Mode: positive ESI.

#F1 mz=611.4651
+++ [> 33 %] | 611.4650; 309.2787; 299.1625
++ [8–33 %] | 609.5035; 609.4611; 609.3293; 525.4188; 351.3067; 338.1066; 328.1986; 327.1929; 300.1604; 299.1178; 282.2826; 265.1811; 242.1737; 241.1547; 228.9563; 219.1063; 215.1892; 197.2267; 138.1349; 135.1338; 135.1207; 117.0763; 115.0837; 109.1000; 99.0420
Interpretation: Best ion formula, uncertain: C37H64NaO5+. Eluted at 697 s.
Fragment ions: 99.0420 C3H8NaO2+; 109.1000 C8H13+; 197.2267 C14H29+; 241.1547 C15H22NaO+; 309.2787 C20H37O2+; 611.4650 C37H64NaO5+ (precursor)

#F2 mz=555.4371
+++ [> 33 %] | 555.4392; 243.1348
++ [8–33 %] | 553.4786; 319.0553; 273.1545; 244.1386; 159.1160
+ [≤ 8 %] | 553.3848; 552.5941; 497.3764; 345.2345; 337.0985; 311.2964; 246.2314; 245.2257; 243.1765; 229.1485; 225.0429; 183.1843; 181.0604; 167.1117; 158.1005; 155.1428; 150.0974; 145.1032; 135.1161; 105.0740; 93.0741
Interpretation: Low-mass fragments fit 159.1160 C12H15+, 135.1161 C10H15+. Eluted at 699 s.

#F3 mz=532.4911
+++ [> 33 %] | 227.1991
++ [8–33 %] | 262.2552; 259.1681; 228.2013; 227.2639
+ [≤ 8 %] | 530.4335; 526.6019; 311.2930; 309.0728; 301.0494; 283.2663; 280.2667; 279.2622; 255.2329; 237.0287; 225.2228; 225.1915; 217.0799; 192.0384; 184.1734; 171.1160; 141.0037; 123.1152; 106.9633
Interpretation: C31H66NO5+; most likely C31H62O5 as [M+NH4]+. No structure assigned. This scan alone may not settle the call. Estimated probability 0.88. Eluted at 700 s.
Structure candidates for C31H62O5 [M+NH4]+, most likely first: 2-[2-(2-tridecoxyethoxy)ethoxy]ethyl dodecanoate, CCCCCCCCCCCCCOCCOCCOCCOC(=O)CCCCCCCCCCC 0.28; none of these 0.72
Fragment ions: 171.1160 C13H15+; 227.1991 C14H27O2+

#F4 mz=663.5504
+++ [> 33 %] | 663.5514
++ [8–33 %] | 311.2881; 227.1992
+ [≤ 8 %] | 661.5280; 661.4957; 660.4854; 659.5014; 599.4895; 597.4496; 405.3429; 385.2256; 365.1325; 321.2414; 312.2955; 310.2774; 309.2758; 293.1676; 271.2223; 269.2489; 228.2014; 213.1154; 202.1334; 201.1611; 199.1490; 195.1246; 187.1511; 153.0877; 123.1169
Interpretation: Best ion formula, uncertain: C41H75O6+. This scan alone may not settle the call. Eluted at 703 s.

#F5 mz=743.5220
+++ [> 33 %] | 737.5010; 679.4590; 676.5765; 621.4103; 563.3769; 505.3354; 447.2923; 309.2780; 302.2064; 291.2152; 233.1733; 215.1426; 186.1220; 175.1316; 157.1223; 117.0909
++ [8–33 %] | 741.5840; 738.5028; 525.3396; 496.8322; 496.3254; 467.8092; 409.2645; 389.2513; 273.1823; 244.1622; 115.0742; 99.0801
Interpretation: Low-mass fragments fit 157.1223 C9H17O2+, 117.0909 C6H13O2+, 99.0801 C6H11O+. Eluted at 703 s.

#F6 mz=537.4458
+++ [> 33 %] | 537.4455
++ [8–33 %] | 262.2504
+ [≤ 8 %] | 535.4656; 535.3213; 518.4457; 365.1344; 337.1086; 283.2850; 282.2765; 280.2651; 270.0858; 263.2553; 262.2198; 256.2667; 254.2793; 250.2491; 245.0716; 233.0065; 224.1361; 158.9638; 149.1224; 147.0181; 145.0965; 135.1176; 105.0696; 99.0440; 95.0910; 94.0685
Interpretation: Best ion formula, uncertain: C31H62NaO5+. This ion alone may not settle the call. Eluted at 704 s.

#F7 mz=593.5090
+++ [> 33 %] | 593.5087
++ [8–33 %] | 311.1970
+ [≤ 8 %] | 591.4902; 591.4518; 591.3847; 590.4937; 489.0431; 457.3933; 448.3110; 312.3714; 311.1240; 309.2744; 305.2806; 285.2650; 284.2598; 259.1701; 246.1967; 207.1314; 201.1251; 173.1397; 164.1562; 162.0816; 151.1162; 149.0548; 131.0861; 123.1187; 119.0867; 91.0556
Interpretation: Best ion formula, uncertain: C35H70NaO5+. This ion alone may not settle the call. Eluted at 705 s.

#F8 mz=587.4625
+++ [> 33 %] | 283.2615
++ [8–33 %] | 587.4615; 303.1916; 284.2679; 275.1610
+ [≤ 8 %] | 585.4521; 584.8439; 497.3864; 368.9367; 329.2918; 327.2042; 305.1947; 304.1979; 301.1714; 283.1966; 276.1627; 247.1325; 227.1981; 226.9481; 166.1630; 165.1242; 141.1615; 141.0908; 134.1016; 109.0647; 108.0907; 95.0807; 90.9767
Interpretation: Best ion formula, uncertain: C37H63O5+. This scan alone may not settle the call. Estimated probability 0.90. Eluted at 705 s.
Fragment ions: 283.2615 C18H35O2+; 587.4615 C37H63O5+ (precursor)

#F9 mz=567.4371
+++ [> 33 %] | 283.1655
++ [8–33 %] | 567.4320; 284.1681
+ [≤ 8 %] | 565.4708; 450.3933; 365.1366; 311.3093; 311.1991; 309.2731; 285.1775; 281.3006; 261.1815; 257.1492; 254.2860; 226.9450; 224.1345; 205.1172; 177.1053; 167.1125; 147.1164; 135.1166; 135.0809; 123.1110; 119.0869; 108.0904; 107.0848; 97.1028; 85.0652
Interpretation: Best ion formula, uncertain: C37H59O4+. This scan alone may not settle the call. Some main peaks are unassigned, so the spectrum may be mixed. Eluted at 706 s.

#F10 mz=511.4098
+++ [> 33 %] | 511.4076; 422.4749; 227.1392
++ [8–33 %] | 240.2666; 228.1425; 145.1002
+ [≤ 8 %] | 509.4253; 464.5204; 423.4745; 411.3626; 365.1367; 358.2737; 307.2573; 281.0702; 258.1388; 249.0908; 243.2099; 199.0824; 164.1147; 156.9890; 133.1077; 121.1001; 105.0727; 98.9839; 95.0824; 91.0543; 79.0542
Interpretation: Low-mass fragments fit 145.1002 C11H13+, 121.1001 C9H13+. Eluted at 707 s.

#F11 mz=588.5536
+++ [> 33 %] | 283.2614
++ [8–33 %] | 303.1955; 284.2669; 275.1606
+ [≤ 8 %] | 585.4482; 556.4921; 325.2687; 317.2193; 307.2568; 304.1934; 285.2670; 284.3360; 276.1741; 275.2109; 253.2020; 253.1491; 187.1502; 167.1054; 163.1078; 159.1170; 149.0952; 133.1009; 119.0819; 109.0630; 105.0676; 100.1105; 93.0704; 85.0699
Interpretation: C35H74NO5+; most likely C35H70O5 as [M+NH4]+. No structure assigned. Estimated probability 0.86. Eluted at 708 s.
Structure candidates for C35H70O5 [M+NH4]+, most likely first: 2-[2-(2-tridecoxyethoxy)ethoxy]ethyl hexadecanoate, CCCCCCCCCCCCCCCC(=O)OCCOCCOCCOCCCCCCCCCCCCC 0.52; none of these 0.48
Fragment ions: 283.2614 C18H35O2+

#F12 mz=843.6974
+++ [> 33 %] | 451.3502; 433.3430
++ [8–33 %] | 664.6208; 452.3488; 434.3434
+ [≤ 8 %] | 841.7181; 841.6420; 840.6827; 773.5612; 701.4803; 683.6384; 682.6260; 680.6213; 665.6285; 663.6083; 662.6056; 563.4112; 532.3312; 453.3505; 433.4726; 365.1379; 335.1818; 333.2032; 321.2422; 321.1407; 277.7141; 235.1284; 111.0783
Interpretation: Best ion formula, uncertain: C58H92NaO2+. Estimated probability 0.85. Eluted at 708 s.
Fragment ions: 111.0783 C5H12NaO+

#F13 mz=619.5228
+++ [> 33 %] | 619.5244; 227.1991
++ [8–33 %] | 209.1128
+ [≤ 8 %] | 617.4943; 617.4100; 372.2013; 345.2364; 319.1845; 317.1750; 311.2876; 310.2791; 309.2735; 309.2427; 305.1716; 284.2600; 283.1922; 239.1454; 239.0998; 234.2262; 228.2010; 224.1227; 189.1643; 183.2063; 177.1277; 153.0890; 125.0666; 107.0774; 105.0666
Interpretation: Best ion formula, uncertain: C37H72NaO5+. Eluted at 708 s.
Fragment ions: 153.0890 C7H14NaO2+; 177.1277 C12H17O+; 227.1991 C14H27O2+; 309.2427 C19H33O3+; 619.5244 C37H72NaO5+ (precursor)

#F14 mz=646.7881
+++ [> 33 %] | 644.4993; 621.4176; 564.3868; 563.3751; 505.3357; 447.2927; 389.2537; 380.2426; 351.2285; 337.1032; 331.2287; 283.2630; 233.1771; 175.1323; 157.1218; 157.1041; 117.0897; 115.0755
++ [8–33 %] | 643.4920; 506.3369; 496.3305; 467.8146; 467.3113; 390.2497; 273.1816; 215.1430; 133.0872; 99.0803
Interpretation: Low-mass fragments fit 157.1218 C9H17O2+, 115.0755 C6H11O2+, 99.0803 C6H11O+. Eluted at 709 s.

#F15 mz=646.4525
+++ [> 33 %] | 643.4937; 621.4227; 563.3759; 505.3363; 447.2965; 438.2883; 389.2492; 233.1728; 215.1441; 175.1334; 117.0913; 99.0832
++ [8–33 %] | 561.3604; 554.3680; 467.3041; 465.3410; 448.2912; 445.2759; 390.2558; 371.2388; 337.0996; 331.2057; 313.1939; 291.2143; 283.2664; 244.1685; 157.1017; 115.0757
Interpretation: Low-mass fragments fit 117.0913 C6H13O2+, 115.0757 C6H11O2+. Eluted at 710 s.

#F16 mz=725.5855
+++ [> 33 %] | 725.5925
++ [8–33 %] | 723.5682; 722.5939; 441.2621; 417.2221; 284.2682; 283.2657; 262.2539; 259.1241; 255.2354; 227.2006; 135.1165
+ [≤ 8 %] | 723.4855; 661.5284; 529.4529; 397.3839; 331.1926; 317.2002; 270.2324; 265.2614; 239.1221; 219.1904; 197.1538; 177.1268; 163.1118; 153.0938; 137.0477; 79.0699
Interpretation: Low-mass fragments fit 163.1118 C11H15O+, 135.1165 C10H15+. Eluted at 711 s.

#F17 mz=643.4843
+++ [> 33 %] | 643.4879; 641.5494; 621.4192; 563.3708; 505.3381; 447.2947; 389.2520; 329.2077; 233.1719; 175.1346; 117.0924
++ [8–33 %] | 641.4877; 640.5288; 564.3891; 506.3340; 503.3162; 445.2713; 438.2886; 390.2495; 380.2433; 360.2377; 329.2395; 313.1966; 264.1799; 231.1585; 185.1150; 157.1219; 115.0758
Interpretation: Low-mass fragments fit 157.1219 C9H17O2+, 115.0758 C6H11O2+. Eluted at 712 s.

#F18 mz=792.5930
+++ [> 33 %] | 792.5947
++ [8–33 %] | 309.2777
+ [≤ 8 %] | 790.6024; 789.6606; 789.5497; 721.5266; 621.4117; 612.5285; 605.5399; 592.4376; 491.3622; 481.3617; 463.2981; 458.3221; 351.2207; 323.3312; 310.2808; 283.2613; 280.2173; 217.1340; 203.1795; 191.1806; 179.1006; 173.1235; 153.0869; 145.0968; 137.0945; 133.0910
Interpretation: Composition C44H83NNaO9+; not identified further. This ion alone may not settle the call. Eluted at 715 s.

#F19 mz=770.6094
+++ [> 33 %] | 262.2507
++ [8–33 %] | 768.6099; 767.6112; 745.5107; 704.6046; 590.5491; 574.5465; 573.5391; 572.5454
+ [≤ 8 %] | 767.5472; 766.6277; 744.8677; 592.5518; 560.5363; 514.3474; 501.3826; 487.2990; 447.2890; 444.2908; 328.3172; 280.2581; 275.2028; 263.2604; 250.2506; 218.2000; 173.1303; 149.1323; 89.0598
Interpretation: Composition C44H84NO9+; not identified further. Eluted at 715 s.

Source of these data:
Species: Homo sapiens
Mass spectrometer: maXis
Study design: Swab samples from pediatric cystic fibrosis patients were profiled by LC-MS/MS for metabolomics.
Method: maXis LC-MS/MS
Clinical group: pediatric cystic fibrosis
Project: Pediatric CF samples
